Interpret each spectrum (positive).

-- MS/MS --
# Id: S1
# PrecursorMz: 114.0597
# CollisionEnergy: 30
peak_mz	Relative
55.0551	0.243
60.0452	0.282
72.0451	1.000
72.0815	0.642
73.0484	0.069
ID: No confident match or formula. The spectrum may be mixed. Observed at 12.9 min.

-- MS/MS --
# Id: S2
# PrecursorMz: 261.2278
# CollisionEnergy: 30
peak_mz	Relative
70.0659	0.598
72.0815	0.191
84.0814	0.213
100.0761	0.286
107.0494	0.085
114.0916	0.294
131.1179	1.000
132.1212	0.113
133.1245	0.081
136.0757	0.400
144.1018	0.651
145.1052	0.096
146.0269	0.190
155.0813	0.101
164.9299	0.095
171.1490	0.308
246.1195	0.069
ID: Best ion formula, uncertain: C12H29N4O2+. Another ion of the same compound would help confirm this. Observed at 12.9 min.
Peak assignments: 171.1490: C9H19N2O+ loss of C3H10N2O; 144.1018: C7H14NO2+; 136.0757: C8H10NO+; 131.1179: C6H15N2O+; 114.0916: C6H12NO+; 107.0494: C7H7O+; 100.0761: C5H10NO+; 84.0814: C5H10N+; 72.0815: C4H10N+; 70.0659: C4H8N+

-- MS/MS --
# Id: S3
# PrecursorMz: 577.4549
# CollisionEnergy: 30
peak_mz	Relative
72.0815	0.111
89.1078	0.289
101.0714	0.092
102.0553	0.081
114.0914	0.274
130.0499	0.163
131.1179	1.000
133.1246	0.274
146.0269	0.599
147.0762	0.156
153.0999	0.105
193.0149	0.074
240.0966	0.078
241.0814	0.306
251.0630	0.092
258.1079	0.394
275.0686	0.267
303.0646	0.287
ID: Small ions: 147.0762 C5H11N2O3+, 130.0499 C5H8NO3+, 102.0553 C4H8NO2+, 101.0714 C4H9N2O+, 89.1078 C4H13N2+, 72.0815 C4H10N+. Observed at 12.9 min.

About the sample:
Species: Mus musculus gut microbiota
Mass spectrometer: Thermo Q Exactive Orbitrap
Sample: treatment: 13C-cellulose; method: HILIC positive mode; time: 24 h; material: culture medium of fecal microbiota; dose: 4 g/L; chromatography: HILIC; SeQuant ZIC-HILIC (150 x 2.1mm, 5um)
Project: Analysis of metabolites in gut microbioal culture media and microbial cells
